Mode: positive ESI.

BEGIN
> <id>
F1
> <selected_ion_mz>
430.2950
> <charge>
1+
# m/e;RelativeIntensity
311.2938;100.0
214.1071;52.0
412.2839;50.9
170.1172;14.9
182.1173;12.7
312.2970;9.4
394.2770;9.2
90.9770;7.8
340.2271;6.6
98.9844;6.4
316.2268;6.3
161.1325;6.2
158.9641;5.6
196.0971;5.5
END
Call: The ion is C26H40NO4+. Retention time: 437 s.
Annotated peaks: 161.1325 C12H17+; 170.1172 C9H16NO2+; 182.1173 C10H16NO2+; 196.0971 C10H14NO3+; 214.1071 C10H16NO4+; 316.2268 C20H30NO2+; 340.2271 C22H30NO2+; 412.2839 C26H38NO3+

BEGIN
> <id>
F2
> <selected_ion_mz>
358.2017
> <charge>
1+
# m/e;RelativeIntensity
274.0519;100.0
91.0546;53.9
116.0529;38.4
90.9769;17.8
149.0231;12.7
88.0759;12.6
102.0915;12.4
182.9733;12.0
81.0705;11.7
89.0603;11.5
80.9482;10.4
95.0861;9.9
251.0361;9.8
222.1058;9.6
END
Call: Best ion formula, uncertain: C21H28NO4+. This scan alone may not settle the call. Retention time: 412 s.

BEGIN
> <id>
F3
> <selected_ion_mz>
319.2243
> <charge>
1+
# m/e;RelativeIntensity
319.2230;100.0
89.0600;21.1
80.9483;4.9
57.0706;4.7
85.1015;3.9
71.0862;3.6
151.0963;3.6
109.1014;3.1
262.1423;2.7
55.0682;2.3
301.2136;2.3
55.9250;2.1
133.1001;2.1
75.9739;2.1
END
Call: Best ion formula, uncertain: C18H32NaO3+. This scan alone may not settle the call. Retention time: 407 s.
Annotated peaks: 57.0706 C4H9+; 71.0862 C5H11+; 85.1015 C6H13+; 109.1014 C8H13+; 301.2136 C18H30NaO2+; 319.2230 precursor

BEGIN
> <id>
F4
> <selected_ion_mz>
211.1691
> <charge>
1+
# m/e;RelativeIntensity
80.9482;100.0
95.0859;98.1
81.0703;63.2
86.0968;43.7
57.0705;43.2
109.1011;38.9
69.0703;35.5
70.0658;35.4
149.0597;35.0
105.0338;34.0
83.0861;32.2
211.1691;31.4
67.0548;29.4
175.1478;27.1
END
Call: Neutral losses: 2 H2O to 175.1478. Low-mass fragments fit 109.1011 C8H13+, 95.0859 C7H11+, 83.0861 C6H11+, 81.0703 C6H9+, 69.0703 C5H9+, 67.0548 C5H7+, 57.0705 C4H9+. Formula: undetermined. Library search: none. Retention time: 422 s.

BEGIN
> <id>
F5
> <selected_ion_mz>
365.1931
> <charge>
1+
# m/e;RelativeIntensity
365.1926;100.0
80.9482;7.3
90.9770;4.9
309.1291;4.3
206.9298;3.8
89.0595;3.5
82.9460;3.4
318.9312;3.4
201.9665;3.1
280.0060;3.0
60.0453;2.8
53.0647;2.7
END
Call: Best ion formula, uncertain: C18H30NaO6+. Another ion of the same compound would help confirm this. Retention time: 435 s.

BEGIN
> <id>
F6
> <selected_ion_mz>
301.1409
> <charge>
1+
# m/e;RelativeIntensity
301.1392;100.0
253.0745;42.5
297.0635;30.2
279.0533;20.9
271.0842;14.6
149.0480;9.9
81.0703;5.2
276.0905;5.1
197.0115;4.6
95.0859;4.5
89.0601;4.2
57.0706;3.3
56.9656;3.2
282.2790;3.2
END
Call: Low-mass fragments fit 95.0859 C7H11+, 89.0601 C4H9O2+, 81.0703 C6H9+, 57.0706 C4H9+. Formula: undetermined. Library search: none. Retention time: 414 s.

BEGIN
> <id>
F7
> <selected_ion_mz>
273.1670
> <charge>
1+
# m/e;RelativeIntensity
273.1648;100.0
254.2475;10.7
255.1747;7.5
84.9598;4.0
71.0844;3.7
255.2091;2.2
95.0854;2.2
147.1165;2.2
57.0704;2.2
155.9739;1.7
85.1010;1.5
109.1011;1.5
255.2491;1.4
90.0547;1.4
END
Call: Low-mass fragments fit 147.1165 C11H15+, 109.1011 C8H13+, 95.0854 C7H11+, 85.1010 C6H13+, 57.0704 C4H9+. Formula: undetermined. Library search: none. Retention time: 420 s.

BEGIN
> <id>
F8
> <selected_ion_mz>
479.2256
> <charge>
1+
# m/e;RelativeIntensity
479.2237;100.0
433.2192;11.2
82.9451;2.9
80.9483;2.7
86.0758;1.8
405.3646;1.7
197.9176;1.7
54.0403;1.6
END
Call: Best ion formula, uncertain: C23H36NaO9+. This scan alone may not settle the call. Retention time: 408 s.

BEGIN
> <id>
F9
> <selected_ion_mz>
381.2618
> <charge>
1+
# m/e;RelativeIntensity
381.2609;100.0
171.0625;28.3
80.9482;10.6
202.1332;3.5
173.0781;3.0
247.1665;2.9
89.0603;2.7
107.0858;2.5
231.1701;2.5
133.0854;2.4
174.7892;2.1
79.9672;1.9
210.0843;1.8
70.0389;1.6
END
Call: Best ion formula, uncertain: C20H38NaO5+. This scan alone may not settle the call. Retention time: 427 s.
Annotated peaks: 107.0858 C8H11+; 171.0625 C6H12NaO4+; 173.0781 C6H14NaO4+; 247.1665 C14H24NaO2+; 381.2609 precursor

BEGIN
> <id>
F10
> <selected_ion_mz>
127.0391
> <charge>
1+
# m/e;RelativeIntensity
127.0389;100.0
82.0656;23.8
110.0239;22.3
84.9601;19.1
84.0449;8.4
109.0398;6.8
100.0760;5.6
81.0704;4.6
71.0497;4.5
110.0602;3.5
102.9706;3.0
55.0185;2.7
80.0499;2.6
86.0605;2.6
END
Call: Low-mass fragments fit 71.0497 C4H7O+, 55.0185 C3H3O+. Formula: undetermined. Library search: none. Retention time: 425 s.

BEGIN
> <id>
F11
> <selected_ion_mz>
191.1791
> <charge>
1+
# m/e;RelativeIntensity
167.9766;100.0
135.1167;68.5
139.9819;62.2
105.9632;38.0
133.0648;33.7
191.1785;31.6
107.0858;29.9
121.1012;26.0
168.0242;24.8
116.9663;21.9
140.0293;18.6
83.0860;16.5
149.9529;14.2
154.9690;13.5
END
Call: Best ion formula, uncertain: C14H23+. Some main peaks are unassigned, so the spectrum may be mixed. Retention time: 420 s.

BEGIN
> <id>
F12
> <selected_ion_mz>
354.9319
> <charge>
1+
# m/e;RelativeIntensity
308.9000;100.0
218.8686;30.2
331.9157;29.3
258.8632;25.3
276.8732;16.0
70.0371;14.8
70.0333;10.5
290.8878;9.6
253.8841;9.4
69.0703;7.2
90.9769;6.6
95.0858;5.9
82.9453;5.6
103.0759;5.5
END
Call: Likely inorganic or metal-containing ion. Retention time: 428 s.

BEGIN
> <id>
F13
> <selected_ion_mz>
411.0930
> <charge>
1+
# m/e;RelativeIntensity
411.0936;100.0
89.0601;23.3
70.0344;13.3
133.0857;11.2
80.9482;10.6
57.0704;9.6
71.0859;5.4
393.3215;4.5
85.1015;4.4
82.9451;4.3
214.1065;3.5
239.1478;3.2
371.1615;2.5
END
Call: Low-mass fragments fit 89.0601 C4H9O2+, 85.1015 C6H13+, 71.0859 C5H11+, 57.0704 C4H9+. Formula: undetermined. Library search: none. Retention time: 417 s.

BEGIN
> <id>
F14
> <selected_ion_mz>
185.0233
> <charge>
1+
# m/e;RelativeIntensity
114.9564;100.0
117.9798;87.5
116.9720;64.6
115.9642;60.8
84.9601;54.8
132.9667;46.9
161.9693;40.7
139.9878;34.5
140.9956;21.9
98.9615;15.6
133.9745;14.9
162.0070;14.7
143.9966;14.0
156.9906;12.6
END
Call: Likely inorganic or metal-containing ion. Retention time: 425 s.

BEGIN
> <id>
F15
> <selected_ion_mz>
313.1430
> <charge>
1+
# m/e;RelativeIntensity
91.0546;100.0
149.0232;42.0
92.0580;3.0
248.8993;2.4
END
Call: Tentatively Benzyl butyl phthalate, CCCCOC(=O)c1ccccc1C(=O)OCc1ccccc1 or a related isomer (C19H20O4, [M+H]+). Class: Benzene and substituted derivatives. Retention time: 422 s.
Annotated peaks: 91.0546 C7H7+; 149.0232 C8H5O3+
Chance of each structure for C19H20O4 [M+H]+: 70% Benzyl butyl phthalate, CCCCOC(=O)c1ccccc1C(=O)OCc1ccccc1; 30% none of these

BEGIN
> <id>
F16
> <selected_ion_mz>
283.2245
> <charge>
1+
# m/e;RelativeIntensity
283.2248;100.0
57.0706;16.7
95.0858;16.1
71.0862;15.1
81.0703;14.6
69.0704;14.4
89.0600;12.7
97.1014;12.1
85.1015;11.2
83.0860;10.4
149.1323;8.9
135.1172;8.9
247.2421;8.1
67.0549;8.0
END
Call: Best ion formula, uncertain: C15H32NaO3+. Another ion of the same compound would help confirm this. Retention time: 416 s.
Annotated peaks: 57.0706 C4H9+; 67.0549 C5H7+; 69.0704 C5H9+; 71.0862 C5H11+; 81.0703 C6H9+; 83.0860 C6H11+; 85.1015 C6H13+; 95.0858 C7H11+; 97.1014 C7H13+; 135.1172 C10H15+; 149.1323 C11H17+; 283.2248 precursor

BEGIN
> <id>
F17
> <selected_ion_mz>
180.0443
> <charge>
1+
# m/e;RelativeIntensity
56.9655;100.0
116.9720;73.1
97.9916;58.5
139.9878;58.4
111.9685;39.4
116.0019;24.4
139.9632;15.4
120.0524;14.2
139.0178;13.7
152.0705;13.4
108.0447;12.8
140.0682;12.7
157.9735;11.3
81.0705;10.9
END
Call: Formula: undetermined. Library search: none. Retention time: 421 s.

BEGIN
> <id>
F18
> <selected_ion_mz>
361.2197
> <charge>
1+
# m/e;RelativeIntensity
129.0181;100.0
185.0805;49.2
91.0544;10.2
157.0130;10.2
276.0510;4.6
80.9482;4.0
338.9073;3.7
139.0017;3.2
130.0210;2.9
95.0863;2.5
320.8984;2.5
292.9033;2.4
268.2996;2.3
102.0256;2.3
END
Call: Likely Tributyl citrate, CCCCOC(=O)CC(O)(CC(=O)OCCCC)C(=O)OCCCC (C18H32O7, [M+H]+). Class: Carboxylic acids and derivatives. Retention time: 418 s.
Annotated peaks: 91.0544 C7H7+; 129.0181 C5H5O4+; 157.0130 C6H5O5+; 185.0805 C9H13O4+
Chance of each structure for C18H32O7 [M+H]+: 80% Tributyl citrate, CCCCOC(=O)CC(O)(CC(=O)OCCCC)C(=O)OCCCC; 5% tris(2-methylpropyl) 2-hydroxypropane-1,2,3-tricarboxylate, CC(C)COC(=O)CC(O)(CC(=O)OCC(C)C)C(=O)OCC(C)C; 15% none of these

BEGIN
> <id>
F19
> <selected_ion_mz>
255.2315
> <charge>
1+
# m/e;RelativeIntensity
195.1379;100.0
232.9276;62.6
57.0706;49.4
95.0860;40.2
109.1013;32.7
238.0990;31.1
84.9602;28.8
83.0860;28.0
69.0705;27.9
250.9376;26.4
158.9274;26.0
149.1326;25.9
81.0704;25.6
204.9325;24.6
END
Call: The ion is C16H31O2+. This scan alone may not settle the call. Retention time: 423 s.

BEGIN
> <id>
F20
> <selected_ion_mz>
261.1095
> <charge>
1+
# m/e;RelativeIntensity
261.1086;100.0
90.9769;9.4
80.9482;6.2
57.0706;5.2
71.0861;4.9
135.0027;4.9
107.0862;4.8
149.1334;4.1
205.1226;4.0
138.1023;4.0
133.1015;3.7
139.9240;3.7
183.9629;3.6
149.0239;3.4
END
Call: Ion C13H18NaO4+, likely [M+Na]+ of C13H18O4; structure open. Another ion of the same compound would help confirm this. Retention time: 428 s.
Annotated peaks: 57.0706 C4H9+; 71.0861 C5H11+; 107.0862 C8H11+; 133.1015 C10H13+; 149.0239 C8H5O3+; 149.1334 C11H17+; 261.1086 precursor

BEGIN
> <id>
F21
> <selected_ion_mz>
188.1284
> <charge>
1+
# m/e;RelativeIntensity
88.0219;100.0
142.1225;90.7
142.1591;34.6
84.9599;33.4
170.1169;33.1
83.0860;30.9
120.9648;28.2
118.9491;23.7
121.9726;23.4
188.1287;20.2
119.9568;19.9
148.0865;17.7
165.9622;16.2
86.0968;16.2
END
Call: Ion C9H18NO3+, likely [M+H]+ of C9H17NO3; structure open. Some main peaks are unassigned, so the spectrum may be mixed. Retention time: 431 s.

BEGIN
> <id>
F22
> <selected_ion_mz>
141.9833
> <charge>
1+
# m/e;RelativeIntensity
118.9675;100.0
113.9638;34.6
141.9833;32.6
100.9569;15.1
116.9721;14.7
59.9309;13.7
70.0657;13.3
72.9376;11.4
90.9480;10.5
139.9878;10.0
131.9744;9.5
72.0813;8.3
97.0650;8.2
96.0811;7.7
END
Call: Reads as copper adduct ion (CuC6H7+). This scan alone may not settle the call. Retention time: 431 s.

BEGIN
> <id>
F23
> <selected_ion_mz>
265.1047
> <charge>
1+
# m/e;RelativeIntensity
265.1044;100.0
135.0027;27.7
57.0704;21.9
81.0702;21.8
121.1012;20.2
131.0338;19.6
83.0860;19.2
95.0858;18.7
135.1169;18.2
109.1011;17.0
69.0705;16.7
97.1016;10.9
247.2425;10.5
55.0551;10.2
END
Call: Low-mass fragments fit 135.1169 C10H15+, 121.1012 C9H13+, 109.1011 C8H13+, 97.1016 C7H13+, 95.0858 C7H11+, 83.0860 C6H11+, 81.0702 C6H9+, 69.0705 C5H9+, 57.0704 C4H9+, 55.0551 C4H7+. Formula: undetermined. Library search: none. Retention time: 409 s.

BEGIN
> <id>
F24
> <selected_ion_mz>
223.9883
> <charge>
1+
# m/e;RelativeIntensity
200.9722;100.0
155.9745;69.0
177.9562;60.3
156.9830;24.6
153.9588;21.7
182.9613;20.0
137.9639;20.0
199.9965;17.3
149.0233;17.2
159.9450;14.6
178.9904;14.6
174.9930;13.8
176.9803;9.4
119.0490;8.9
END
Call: Likely inorganic or metal-containing ion. Retention time: 425 s.

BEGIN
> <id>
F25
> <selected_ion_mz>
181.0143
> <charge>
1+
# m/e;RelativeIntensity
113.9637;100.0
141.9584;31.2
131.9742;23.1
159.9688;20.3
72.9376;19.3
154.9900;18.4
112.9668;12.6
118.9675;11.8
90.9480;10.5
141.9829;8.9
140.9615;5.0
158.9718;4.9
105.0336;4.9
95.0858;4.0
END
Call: Likely inorganic or metal-containing ion. Retention time: 437 s.

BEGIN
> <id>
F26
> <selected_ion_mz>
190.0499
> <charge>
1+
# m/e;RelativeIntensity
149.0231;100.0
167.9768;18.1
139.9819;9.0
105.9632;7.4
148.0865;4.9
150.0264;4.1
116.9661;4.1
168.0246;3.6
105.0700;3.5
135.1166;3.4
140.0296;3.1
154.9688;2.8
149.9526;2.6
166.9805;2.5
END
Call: Best ion formula, uncertain: C10H8NO3+. Another ion of the same compound would help confirm this. Retention time: 411 s.
Annotated peaks: 149.0231 C8H5O3+

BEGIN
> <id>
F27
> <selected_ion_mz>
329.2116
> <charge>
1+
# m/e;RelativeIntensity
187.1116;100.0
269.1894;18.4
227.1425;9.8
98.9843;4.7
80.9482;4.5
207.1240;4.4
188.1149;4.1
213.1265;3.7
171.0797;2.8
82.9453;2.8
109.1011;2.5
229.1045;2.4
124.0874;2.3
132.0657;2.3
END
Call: Ion C21H29O3+, likely [M+H]+ of C21H28O3; structure open. Class: Prenol lipids. This scan alone may not settle the call. Retention time: 432 s.
Annotated peaks: 187.1116 C13H15O+; 227.1425 C16H19O+; 269.1894 C19H25O+
Chance of each structure for C21H28O3 [M+H]+: 34% methyl 7-oxodehydroabietate, COC(=O)C1(C)CCCC2(C)c3ccc(C(C)C)cc3C(=O)CC12; 8% COC(=O)C1(C)CCCC2(C)c3cc(O)c(C(C)C)cc3C=CC12; 6% C=C(C)c1cc(O)cc2c1CCC1C(C)(C(=O)OC)CCCC21C; 52% none of these

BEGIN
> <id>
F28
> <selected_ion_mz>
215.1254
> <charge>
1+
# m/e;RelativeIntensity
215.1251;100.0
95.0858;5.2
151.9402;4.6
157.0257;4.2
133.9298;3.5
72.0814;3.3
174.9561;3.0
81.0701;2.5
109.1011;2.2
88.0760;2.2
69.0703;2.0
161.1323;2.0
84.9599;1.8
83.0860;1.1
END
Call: Low-mass fragments fit 72.0814 C4H10N+. Formula: undetermined. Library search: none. Retention time: 424 s.

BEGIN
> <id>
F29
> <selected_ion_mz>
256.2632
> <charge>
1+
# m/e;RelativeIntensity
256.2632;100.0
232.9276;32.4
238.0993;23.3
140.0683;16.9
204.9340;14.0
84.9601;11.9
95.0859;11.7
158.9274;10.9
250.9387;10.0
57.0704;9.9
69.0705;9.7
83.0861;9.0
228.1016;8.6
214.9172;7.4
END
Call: Best ion formula, uncertain: C16H34NO+. Retention time: 431 s.

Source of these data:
MS platform: Q Exactive
Run type: standard
Method: C18 positive ESI Q Exactive Plus
Project: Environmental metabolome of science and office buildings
Tags: built environment
